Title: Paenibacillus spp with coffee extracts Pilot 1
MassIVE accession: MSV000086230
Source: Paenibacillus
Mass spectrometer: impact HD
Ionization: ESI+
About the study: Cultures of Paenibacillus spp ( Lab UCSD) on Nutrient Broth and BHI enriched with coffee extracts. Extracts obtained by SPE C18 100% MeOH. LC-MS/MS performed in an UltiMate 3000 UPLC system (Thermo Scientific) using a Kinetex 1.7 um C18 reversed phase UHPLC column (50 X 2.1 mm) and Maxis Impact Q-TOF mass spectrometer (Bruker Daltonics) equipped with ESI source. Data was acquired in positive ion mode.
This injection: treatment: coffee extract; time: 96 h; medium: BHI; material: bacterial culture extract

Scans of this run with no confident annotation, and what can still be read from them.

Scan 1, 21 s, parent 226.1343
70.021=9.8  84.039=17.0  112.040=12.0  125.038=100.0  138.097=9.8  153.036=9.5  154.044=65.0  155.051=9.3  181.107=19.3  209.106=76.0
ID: Best ion formula, uncertain: C14H16N3+. A better scan would help confirm this.

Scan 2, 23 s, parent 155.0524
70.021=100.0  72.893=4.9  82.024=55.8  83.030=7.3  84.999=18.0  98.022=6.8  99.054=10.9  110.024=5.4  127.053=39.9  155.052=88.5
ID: No formula scored well. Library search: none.

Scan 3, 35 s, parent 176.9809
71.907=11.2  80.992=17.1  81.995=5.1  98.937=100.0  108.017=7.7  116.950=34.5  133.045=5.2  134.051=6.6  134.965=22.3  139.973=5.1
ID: Likely inorganic or metal-containing ion.

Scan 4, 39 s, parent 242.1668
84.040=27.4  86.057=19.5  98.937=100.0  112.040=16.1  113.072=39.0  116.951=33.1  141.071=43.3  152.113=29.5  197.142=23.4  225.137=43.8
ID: No formula scored well. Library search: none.

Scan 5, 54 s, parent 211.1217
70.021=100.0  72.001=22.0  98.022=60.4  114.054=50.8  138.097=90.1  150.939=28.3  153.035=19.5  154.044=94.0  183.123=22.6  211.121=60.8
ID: No formula scored well. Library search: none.

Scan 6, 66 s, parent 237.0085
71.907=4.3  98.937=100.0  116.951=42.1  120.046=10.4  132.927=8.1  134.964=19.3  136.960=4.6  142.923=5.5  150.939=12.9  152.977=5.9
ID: Likely inorganic or metal-containing ion.

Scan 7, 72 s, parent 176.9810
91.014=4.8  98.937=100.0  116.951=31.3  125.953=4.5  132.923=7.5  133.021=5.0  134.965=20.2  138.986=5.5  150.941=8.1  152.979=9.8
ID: Likely inorganic or metal-containing ion.

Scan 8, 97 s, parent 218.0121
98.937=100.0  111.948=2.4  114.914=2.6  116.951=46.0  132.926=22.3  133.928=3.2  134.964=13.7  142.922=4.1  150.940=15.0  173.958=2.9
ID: Likely inorganic or metal-containing ion.

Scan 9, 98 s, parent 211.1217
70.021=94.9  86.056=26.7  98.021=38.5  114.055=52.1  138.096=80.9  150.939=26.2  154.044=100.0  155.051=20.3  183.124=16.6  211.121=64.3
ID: No formula scored well. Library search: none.

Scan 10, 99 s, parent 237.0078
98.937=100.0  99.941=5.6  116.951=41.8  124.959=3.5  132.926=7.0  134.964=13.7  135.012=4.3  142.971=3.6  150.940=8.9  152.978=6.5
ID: Likely inorganic or metal-containing ion.

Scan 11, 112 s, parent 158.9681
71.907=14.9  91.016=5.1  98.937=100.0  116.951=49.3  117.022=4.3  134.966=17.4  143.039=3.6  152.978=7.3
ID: Likely inorganic or metal-containing ion.

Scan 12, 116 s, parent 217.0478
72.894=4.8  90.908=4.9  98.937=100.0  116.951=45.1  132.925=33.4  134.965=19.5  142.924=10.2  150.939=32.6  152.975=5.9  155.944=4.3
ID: Likely inorganic or metal-containing ion.

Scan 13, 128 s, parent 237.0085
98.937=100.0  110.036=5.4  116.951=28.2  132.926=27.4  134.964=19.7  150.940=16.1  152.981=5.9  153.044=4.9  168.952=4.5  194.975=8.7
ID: Likely inorganic or metal-containing ion.

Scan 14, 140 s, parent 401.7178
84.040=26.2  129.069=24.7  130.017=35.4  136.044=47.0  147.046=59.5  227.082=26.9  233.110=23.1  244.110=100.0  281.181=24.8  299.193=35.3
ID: Low-mass fragments fit 129.069 C10H9+. No formula scored well. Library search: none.

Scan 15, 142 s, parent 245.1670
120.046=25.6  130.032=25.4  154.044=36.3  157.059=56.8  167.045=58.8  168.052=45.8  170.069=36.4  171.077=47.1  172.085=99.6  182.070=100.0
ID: No formula scored well. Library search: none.

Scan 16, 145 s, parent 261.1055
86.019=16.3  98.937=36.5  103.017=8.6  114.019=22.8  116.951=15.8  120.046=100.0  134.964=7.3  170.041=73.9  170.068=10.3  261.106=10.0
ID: Precursor loses C3H9NO2 to 170.041. No formula scored well. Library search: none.

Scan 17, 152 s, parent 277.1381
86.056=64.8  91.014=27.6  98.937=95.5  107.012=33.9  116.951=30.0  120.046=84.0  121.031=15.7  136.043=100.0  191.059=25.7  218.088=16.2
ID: No formula scored well. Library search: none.

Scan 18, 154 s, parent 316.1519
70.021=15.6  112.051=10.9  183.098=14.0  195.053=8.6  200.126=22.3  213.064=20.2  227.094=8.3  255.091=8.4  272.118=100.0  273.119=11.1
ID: Low-mass fragments fit 112.051 C4H6N3O+. No formula scored well. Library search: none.

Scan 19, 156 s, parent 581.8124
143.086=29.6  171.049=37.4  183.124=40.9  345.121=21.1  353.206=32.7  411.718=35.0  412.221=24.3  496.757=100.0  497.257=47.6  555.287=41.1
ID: Low-mass fragments fit 143.086 C11H11+. No formula scored well. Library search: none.

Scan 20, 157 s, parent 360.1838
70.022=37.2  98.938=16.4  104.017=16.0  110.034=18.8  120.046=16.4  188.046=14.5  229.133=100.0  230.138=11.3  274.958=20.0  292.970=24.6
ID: No formula scored well. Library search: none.

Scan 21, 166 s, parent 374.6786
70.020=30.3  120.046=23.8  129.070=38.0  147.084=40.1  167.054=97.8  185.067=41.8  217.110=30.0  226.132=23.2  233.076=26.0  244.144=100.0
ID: Low-mass fragments fit 129.070 C10H9+. No formula scored well. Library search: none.

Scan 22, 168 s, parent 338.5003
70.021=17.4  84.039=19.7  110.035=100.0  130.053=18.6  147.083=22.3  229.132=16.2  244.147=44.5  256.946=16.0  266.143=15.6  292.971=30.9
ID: Low-mass fragments fit 110.035 C4H4N3O+. No formula scored well. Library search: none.

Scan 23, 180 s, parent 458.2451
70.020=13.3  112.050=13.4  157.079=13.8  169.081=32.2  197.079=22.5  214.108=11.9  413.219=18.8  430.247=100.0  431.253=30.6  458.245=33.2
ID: Low-mass fragments fit 112.050 C4H6N3O+. No formula scored well. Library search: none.

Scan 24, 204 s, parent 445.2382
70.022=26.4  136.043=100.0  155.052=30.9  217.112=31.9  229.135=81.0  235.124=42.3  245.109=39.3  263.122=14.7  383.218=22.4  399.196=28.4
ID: Likely magnesium adduct ion: MgC17H38N2O8Na+.

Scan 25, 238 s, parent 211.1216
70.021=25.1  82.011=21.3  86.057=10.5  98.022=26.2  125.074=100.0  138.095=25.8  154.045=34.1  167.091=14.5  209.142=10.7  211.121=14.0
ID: No formula scored well. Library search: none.

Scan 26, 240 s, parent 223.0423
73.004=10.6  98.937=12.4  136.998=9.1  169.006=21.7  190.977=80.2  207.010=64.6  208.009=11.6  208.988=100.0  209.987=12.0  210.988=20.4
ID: Likely inorganic or metal-containing ion. A better scan would help confirm this.

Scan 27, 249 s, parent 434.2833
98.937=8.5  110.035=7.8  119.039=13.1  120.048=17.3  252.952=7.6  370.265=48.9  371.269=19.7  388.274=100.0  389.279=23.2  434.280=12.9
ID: Precursor loses CH2O2 + H2O to 370.265. Low-mass fragments fit 110.035 C4H4N3O+. No formula scored well. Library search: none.

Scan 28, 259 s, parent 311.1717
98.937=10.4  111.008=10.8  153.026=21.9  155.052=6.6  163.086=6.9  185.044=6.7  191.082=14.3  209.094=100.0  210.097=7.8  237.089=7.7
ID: Low-mass fragments fit 111.008 C5H3O3+. Ranked ion formulas (unconfirmed): C14H23N4O4+ (50% of fragment height). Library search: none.

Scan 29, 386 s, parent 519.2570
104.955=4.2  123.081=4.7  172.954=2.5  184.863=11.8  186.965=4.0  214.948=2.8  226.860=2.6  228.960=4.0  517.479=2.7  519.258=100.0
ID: Best ion formula, uncertain: C27H34F3N4O3+. A better scan would help confirm this.

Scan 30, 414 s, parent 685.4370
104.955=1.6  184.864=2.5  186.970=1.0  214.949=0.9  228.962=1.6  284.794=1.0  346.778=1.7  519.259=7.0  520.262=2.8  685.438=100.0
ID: Best ion formula, uncertain: C42H63NaO4P+. Another ion of the same compound would help confirm this.

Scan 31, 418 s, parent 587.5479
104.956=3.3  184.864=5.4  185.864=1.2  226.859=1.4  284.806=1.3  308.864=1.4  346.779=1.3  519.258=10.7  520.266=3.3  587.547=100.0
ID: Likely inorganic or metal-containing ion. A better scan would help confirm this.

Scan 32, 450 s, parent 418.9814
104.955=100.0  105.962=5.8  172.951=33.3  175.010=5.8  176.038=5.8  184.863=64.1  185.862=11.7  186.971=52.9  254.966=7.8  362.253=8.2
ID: Likely inorganic or metal-containing ion.

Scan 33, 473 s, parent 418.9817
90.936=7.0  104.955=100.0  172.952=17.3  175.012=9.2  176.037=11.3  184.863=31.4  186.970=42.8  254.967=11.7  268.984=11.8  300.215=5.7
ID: Likely inorganic or metal-containing ion.

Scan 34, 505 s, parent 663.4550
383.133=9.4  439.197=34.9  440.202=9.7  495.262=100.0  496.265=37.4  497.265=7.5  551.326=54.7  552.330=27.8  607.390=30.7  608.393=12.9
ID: Best ion formula, uncertain: C42H64O4P+. This spectrum alone may not be enough to confirm it.
